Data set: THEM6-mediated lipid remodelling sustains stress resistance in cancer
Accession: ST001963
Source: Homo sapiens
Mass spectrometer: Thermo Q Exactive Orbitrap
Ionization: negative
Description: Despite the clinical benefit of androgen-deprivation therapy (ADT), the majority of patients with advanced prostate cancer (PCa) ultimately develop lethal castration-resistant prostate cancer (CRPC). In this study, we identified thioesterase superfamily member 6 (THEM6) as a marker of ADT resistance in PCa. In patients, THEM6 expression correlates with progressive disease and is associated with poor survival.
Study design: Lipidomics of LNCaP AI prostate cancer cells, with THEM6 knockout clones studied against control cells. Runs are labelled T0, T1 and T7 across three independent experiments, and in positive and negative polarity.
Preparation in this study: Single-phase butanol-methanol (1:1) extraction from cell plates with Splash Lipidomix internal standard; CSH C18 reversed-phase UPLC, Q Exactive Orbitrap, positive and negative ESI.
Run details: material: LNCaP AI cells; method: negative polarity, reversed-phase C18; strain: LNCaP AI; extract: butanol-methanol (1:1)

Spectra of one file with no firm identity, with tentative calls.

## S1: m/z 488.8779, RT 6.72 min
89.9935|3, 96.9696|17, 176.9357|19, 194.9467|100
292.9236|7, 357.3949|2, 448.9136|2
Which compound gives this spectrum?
Likely inorganic or metal-containing ion. Confidence 0.80.

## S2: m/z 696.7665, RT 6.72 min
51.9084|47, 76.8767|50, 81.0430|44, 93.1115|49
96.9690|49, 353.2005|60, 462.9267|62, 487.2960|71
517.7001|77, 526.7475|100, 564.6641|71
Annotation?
Likely inorganic or metal-containing ion. Confidence 0.65.

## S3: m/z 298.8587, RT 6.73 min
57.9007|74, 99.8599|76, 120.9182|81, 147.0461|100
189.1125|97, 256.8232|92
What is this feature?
Likely inorganic or metal-containing ion. Confidence 0.65.

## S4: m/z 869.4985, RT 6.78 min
96.9601|45, 152.9955|5, 253.2177|4, 279.2331|100 (C18H31O2-)
280.2369|3, 281.2485|93 (C18H33O2-), 307.2626|4, 718.4092|3
771.5189|43, 826.7787|3
Identity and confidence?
Probably PI 34:2, C43H79O13P, as [M+Cl]-. Another ion of the same compound would help confirm this. Confidence 0.89.

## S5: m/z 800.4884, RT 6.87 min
78.9588|26 (O3P-), 96.9696|100 (H2O4P-), 308.2648|2
Which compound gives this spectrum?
Ion formula probably C45H71NO9P-. A better scan would help confirm this. Confidence 0.72.

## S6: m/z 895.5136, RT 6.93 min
78.9585|7, 90.0069|6, 96.9602|46, 96.9696|21
208.0535|6, 279.2333|33 (C18H31O2-), 281.2485|100 (C18H33O2-), 305.2485|95 (C20H33O2-)
307.2657|43 (C20H35O2-), 325.2079|6, 428.1002|7, 541.3493|6
797.5403|49, 889.4572|7
Identity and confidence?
Probably PI 36:3, C45H81O13P, as [M+Cl]-. Another ion of the same compound would help confirm this. Confidence 0.89.

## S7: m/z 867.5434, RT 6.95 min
81.0459|23, 241.0116|31 (C6H10O8P-), 247.0524|25 (C13H12O3P-), 255.2341|28 (C16H31O2-)
303.2335|45 (C20H31O2-), 313.1664|25 (C16H25O6-), 377.2464|53 (C19H38O5P-), 778.9680|27
867.5448|100 (C47H80O12P- precursor)
Annotation?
Probably PI O-38:6, C47H81O12P, as [M-H]-. Confidence 0.78.

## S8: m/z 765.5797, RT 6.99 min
78.9588|33 (O3P-), 89.9701|4, 142.8807|4, 153.8500|3
168.0435|100 (C4H11NO4P-), 245.2947|3, 247.8212|4, 288.1473|4
420.9513|3, 595.3226|3, 620.9518|4, 701.6096|4
705.5589|93, 706.5630|6
What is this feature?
Probably SM 34:0;O3, C39H81N2O7P, as [M+HCOO]-. Confidence 0.86.

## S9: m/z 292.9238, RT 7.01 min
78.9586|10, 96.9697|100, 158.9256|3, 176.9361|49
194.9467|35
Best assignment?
Likely inorganic or metal-containing ion. Confidence 0.80.

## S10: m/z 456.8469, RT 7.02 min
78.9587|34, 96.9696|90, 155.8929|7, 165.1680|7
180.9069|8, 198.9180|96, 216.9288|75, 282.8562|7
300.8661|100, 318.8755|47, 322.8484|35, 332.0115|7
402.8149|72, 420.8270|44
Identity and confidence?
Likely inorganic or metal-containing ion. Confidence 0.80.

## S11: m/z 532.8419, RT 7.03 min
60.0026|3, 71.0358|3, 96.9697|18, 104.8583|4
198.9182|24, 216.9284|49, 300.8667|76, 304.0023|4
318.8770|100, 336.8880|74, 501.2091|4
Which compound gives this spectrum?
Likely inorganic or metal-containing ion. Confidence 0.80.

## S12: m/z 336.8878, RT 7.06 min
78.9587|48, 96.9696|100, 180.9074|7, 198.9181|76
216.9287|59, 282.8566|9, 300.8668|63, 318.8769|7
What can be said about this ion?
Likely inorganic or metal-containing ion. Confidence 0.80.

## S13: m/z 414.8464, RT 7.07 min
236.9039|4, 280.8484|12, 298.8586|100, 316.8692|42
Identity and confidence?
Likely inorganic or metal-containing ion. Confidence 0.80.

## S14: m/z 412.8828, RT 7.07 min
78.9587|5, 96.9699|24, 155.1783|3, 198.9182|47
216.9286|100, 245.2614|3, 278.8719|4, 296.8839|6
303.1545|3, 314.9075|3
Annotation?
Likely inorganic or metal-containing ion. Confidence 0.80.

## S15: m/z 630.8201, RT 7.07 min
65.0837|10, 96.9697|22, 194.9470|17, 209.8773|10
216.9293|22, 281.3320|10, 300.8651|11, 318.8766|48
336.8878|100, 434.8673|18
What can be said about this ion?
Likely inorganic or metal-containing ion. Confidence 0.80.

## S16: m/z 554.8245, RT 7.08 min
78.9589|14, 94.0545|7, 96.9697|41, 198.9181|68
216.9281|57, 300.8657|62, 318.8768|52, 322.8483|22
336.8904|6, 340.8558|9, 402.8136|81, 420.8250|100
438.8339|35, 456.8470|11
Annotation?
Likely inorganic or metal-containing ion. Confidence 0.80.

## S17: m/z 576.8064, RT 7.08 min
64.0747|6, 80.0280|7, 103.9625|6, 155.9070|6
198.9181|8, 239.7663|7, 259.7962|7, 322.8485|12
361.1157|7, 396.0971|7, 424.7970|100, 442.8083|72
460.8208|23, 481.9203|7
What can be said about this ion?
Likely inorganic or metal-containing ion. Confidence 0.80.

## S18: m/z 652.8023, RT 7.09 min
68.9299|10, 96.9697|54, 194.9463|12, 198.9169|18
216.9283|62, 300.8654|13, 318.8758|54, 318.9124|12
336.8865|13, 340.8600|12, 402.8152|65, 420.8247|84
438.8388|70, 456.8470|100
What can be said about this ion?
Likely inorganic or metal-containing ion. Confidence 0.80.

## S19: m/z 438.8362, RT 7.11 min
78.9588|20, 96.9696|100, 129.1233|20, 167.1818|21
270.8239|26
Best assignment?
Likely inorganic or metal-containing ion. Confidence 0.65.

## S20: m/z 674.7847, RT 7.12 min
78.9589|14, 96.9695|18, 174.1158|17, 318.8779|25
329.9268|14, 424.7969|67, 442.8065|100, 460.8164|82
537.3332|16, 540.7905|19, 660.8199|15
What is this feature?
Likely inorganic or metal-containing ion. Confidence 0.80.

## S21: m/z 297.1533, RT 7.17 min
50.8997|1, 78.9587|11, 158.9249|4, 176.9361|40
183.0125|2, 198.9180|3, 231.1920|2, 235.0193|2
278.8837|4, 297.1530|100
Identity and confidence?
Likely inorganic or metal-containing ion. Confidence 0.80.

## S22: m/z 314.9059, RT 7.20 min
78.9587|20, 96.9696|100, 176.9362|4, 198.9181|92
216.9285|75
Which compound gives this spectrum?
Likely inorganic or metal-containing ion. Confidence 0.80.

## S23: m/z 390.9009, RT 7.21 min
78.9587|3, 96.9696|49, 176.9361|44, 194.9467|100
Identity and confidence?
Likely inorganic or metal-containing ion. Confidence 0.80.

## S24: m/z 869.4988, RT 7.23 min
78.9588|20, 89.0994|12, 96.9599|20, 99.0621|14
141.1113|15, 152.9959|68, 241.0126|35, 279.2337|96 (C18H31O2-)
281.2485|100 (C18H33O2-), 377.2466|34, 450.9787|16, 652.1201|16
771.5199|66 (C43H76ClO9- (loss of H3PO4))
What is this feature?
Probably PI 34:2, C43H79O13P, as [M+Cl]-. Another ion of the same compound would help confirm this. Confidence 0.89.

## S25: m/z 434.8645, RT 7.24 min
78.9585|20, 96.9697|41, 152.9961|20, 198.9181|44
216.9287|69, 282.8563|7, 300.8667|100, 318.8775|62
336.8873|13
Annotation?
Likely inorganic or metal-containing ion. Confidence 0.80.

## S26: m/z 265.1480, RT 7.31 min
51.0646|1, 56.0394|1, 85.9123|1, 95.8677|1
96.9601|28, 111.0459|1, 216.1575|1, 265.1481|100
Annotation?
Formula candidates: C12H25O4S- (51% of fragment height). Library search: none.

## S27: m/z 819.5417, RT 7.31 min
96.9696|8 (H2O4P-), 151.8800|9, 233.2291|9, 241.0119|14 (C6H10O8P-)
253.2172|100 (C16H29O2-), 276.2746|8, 403.2625|54 (C21H40O5P-), 631.1267|10
817.7028|10, 819.5408|98 (C43H80O12P- precursor)
Identity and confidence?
C43H80O12P-; most likely C43H81O12P as [M-H]-. No structure assigned. Class: Glycerophospholipids. Confidence 0.85.

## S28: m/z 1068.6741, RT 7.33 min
89.0242|93 (C3H5O3-), 101.0242|84 (C4H5O3-), 236.1002|53, 302.2493|59 (C20H32NO-)
423.3636|71 (C30H47O-), 528.3713|70, 1022.6606|100 (C52H96NO18- (loss of CH2O2)), 1038.4366|62
Which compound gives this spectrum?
C53H98NO20-; most likely C52H97NO18 as [M+HCOO]-. No structure assigned. Class: Sphingolipids. Confidence 0.81.
Chance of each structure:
  CCCCCCCCCCCCCC=CC(O)C(COC1OC(CO)C(OC2OC(CO)C(OC3OC(CO)C(O)C(O)C3O)C(O)C2O)C(O)C1O)NC(=O)CCCCCCCCCCCCCCC as [M+HCOO]- 30%
  CCCCCCCCCCCCCC=CC(O)C(COC1OC(COC2OC(COC3OC(CO)C(O)C(O)C3O)C(O)C(O)C2O)C(O)C(O)C1O)NC(=O)CCCCCCCCCCCCCCC as [M+HCOO]- 5%
  iGb3Cer d18:1/15:0, CCCCCCCCCCCCCC=CC(O)C(COC1OC(CO)C(OC2OC(CO)C(O)C(OC3OC(CO)C(O)C(O)C3O)C2O)C(O)C1O)NC(=O)CCCCCCCCCCCCCC as [M+CH3COO]- 4%
  Gb3Cer d18:0/16:1, CCCCCCC=CCCCCCCCC(=O)NC(COC1OC(CO)C(OC2OC(CO)C(OC3OC(CO)C(O)C(O)C3O)C(O)C2O)C(O)C1O)C(O)CCCCCCCCCCCCCCC as [M+HCOO]- 3%
  something else 58%

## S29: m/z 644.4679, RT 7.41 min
195.2365|3, 254.2588|3, 273.8734|3, 281.2487|100 (C18H33O2-)
380.2202|5 (C17H35NO6P-), 435.6797|4, 490.4268|4, 598.9380|3
615.2952|3, 644.4702|5 (C35H67NO7P- precursor)
Best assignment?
Probably PE O-30:2, C35H68NO7P, as [M-H]-. Confidence 0.72.
